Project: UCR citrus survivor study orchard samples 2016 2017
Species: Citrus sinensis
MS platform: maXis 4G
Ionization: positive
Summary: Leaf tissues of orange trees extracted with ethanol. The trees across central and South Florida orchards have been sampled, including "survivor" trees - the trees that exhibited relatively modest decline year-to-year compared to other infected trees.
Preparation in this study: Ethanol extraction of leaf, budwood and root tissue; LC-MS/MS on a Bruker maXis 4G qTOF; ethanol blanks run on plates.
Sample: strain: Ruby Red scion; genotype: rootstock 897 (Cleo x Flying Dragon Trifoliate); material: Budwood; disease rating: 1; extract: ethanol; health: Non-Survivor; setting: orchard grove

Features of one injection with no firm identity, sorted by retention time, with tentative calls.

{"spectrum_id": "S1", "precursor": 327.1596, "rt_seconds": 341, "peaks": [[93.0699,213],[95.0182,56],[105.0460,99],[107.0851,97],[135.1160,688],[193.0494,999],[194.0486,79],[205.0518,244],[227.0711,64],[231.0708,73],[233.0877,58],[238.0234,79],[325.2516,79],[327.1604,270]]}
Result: Tentative composition C20H23O4+.

{"spectrum_id": "S2", "precursor": 362.1965, "rt_seconds": 341, "peaks": [[93.0709,58,"C7H9+"],[107.0867,46,"C8H11+"],[133.0276,54],[135.1186,247],[153.1287,153,"C10H17O+"],[178.0267,54],[193.0503,999,"C10H9O4+"],[194.0543,75],[327.1605,44,"C20H23O4+"]]}
Result: Tentative composition C20H28NO5+. This scan alone may not settle the call.

{"spectrum_id": "S3", "precursor": 345.1698, "rt_seconds": 341, "peaks": [[81.0698,50,"C6H9+"],[107.0872,128],[135.1199,197],[153.1324,108],[154.1346,40],[162.0339,52],[163.0714,55],[193.0499,999,"C10H9O4+"],[194.0533,114],[219.0629,46],[327.1717,71]]}
Result: The ion is C20H25O5+. This scan alone may not settle the call.

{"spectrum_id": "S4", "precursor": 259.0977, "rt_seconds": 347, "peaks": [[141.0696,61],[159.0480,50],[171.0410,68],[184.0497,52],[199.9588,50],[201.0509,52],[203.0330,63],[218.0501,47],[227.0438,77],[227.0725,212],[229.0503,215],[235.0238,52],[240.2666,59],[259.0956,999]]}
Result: Mass differences fit CH4O to 227.0725. Formula: undetermined. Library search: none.

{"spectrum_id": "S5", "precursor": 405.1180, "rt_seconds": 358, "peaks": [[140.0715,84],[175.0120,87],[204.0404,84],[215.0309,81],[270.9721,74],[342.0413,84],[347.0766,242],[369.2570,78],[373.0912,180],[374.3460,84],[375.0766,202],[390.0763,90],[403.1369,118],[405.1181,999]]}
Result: The ion is C20H21O9+. This scan alone may not settle the call.

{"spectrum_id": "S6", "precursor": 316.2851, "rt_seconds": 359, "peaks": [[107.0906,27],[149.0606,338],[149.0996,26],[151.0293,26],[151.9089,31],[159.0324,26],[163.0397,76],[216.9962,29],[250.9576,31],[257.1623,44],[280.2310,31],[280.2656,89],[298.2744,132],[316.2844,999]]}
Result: Tentative composition C18H38NO3+.

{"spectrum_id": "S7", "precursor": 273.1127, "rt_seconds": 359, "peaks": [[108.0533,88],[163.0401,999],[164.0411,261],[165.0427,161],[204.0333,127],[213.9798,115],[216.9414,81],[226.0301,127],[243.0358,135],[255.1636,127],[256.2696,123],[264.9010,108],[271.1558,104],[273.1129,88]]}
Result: The ion is C16H17O4+. This scan alone may not settle the call. Some main peaks are unassigned, so the spectrum may be mixed.

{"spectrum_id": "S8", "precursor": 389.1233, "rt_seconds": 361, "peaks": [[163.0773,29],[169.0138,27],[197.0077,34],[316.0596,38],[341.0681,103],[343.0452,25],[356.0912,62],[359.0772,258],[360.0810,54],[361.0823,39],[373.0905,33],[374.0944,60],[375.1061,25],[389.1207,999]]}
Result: Formula: undetermined. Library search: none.

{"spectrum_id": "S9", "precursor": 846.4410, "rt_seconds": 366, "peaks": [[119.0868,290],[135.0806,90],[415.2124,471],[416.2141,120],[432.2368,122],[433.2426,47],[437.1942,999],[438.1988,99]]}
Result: Tentative composition C48H64NO12+. Another ion of the same compound would help confirm this.

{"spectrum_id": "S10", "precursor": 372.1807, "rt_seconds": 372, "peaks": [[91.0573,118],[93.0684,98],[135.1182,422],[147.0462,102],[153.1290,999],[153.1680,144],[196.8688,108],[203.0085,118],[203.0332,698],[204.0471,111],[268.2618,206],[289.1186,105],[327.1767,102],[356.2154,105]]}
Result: The ion is C21H26NO5+. This scan alone may not settle the call.

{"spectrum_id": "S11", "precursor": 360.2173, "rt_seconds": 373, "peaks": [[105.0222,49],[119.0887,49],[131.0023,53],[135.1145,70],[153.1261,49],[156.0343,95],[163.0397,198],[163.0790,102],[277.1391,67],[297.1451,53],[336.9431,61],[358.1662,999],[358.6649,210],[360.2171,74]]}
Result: Tentative composition C21H30NO4+. This scan alone may not settle the call. Some main peaks are unassigned, so the spectrum may be mixed.

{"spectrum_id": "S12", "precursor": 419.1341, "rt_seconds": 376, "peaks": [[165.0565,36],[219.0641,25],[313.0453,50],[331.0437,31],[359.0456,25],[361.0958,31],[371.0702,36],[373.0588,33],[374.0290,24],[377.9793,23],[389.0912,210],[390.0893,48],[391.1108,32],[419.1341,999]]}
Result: The ion is C21H23O9+. This scan alone may not settle the call.

{"spectrum_id": "S13", "precursor": 518.3232, "rt_seconds": 383, "peaks": [[124.9996,75],[184.0744,999],[185.0753,49],[261.2200,40,"C16H30NaO+"],[335.2609,63,"C21H35O3+"],[518.3245,799,"precursor"]]}
Result: Tentative composition C24H50NNaO7P+. This scan alone may not settle the call.

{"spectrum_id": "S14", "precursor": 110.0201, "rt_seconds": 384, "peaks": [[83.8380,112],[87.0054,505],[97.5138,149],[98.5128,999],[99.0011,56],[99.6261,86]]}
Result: Likely magnesium adduct ion: MgC2H4N3O+. This scan alone may not settle the call.

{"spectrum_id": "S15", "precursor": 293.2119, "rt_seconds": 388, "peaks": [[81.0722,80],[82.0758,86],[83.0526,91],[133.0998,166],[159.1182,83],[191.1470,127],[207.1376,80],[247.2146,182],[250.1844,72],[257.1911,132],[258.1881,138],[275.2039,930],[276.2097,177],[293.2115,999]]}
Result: C18H29O3+; most likely C18H28O3 as [M+H]+. No structure assigned.

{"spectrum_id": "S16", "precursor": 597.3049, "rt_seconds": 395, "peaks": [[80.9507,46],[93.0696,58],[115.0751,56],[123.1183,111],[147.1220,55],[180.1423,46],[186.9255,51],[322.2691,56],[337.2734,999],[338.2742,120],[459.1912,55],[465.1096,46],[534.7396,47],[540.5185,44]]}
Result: Tentative composition C27H50O12P+.

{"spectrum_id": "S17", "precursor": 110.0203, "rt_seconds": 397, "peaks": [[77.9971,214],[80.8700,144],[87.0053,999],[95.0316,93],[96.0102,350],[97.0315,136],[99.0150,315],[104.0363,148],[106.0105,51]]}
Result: Likely magnesium adduct ion: MgC2H4N3O+. This scan alone may not settle the call.

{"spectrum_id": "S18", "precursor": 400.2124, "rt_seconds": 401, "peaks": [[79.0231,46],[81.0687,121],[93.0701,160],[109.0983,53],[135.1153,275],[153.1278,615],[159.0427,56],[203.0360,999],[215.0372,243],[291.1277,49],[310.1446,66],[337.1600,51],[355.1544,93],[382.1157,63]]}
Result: Tentative composition C23H30NO5+. This scan alone may not settle the call.

{"spectrum_id": "S19", "precursor": 203.0347, "rt_seconds": 402, "peaks": [[119.0471,18],[131.0493,67,"C9H7O+"],[133.0275,10],[147.0442,171,"C9H7O2+"],[148.0513,18],[159.0463,52],[160.9677,10],[164.9734,8],[175.0418,23],[203.0356,999,"precursor"]]}
Result: The ion is C11H7O4+. This scan alone may not settle the call.

{"spectrum_id": "S20", "precursor": 731.2833, "rt_seconds": 403, "peaks": [[135.1163,147],[224.0045,131],[241.0728,241],[253.0714,102,"C12H13O6+"],[371.0768,126],[377.1396,999,"C23H21O5+"],[378.1424,230],[389.0912,192],[401.1266,970,"C21H21O8+"],[402.0804,100],[402.1270,173],[404.1112,88],[419.1377,416],[447.2144,106,"C35H27+"]]}
Result: Tentative composition C42H44NaO10+. This scan alone may not settle the call.

{"spectrum_id": "S21", "precursor": 315.1245, "rt_seconds": 407, "peaks": [[82.9457,56],[105.0312,139],[149.0598,999,"C9H9O2+"],[151.0668,74],[152.9411,52],[163.0424,135],[253.1068,66],[257.0876,100],[259.0814,66],[271.0983,64,"C16H15O4+"],[289.0457,54],[296.2276,56],[313.1432,60],[313.2375,64]]}
Result: Tentative composition C18H19O5+. This scan alone may not settle the call.

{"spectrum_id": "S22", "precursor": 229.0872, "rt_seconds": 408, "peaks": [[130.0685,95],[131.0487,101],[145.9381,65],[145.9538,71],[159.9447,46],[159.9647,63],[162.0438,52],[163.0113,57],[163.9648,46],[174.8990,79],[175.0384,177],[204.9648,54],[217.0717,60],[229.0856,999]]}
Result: The ion is C14H13O3+. This scan alone may not settle the call.

{"spectrum_id": "S23", "precursor": 520.3403, "rt_seconds": 408, "peaks": [[124.9986,42],[184.0732,999,"C5H15NO4P+"],[520.3416,545,"precursor"]]}
Result: C26H51NO7P+; most likely C26H50NO7P as [M+H]+. No structure assigned. This scan alone may not settle the call.

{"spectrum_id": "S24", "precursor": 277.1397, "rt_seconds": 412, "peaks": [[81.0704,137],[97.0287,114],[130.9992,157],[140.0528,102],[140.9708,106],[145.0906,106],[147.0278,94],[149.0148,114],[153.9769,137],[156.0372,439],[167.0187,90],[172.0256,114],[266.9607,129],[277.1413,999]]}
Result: Low-mass fragments fit 97.0287 C5H5O2+, 81.0704 C6H9+. Formula: undetermined. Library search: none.

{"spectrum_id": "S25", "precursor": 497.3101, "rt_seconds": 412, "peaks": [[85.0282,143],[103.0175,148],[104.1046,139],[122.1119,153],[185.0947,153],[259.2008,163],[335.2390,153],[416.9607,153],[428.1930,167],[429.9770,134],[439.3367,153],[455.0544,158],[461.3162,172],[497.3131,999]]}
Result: Tentative composition C27H45O8+. This scan alone may not settle the call. Some main peaks are unassigned, so the spectrum may be mixed.

{"spectrum_id": "S26", "precursor": 332.1511, "rt_seconds": 418, "peaks": [[105.0340,87,"C7H5O+"],[124.0901,119],[149.0604,999,"C9H9O2+"],[150.0674,72],[161.1331,98,"C12H17+"],[194.0049,76],[203.0270,69],[211.0569,65],[246.9651,94],[250.9408,127],[272.8781,72],[277.1418,98],[304.9619,72],[316.0216,69]]}
Result: Tentative composition C18H22NO5+.
Possible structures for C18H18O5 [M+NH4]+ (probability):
- Diethylene glycol dibenzoate, O=C(OCCOCCOC(=O)c1ccccc1)c1ccccc1 (0.13)
- something else (0.87)

{"spectrum_id": "S27", "precursor": 235.1697, "rt_seconds": 427, "peaks": [[134.0715,15],[163.0795,11],[174.9331,19],[177.1070,17],[179.1073,137,"C11H15O2+"],[180.1120,28],[203.0925,11],[216.8671,9],[235.1690,999,"precursor"]]}
Result: Likely 3,5-Ditert-butyl-4-hydroxybenzaldehyde, CC(C)(C)c1cc(C=O)cc(C(C)(C)C)c1O (C15H22O2, [M+H]+). This scan alone may not settle the call.
Possible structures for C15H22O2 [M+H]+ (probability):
- 3,5-Ditert-butyl-4-hydroxybenzaldehyde, CC(C)(C)c1cc(C=O)cc(C(C)(C)C)c1O (0.85)
- 3,5-Di-tert-butylsalicylaldehyde, CC(C)(C)c1cc(C=O)c(O)c(C(C)(C)C)c1 (0.04)
- something else (0.11)

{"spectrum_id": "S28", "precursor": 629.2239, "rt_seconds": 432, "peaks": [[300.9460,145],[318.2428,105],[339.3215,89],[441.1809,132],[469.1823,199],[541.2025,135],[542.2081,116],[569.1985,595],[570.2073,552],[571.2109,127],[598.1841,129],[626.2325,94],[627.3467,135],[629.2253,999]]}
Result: Tentative composition C30H38NaO13+. This scan alone may not settle the call.

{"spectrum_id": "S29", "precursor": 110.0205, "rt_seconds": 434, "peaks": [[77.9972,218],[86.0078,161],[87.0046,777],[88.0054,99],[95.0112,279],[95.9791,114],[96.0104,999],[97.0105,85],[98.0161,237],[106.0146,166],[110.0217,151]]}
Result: Likely magnesium adduct ion: MgC2H4N3O+. This scan alone may not settle the call.
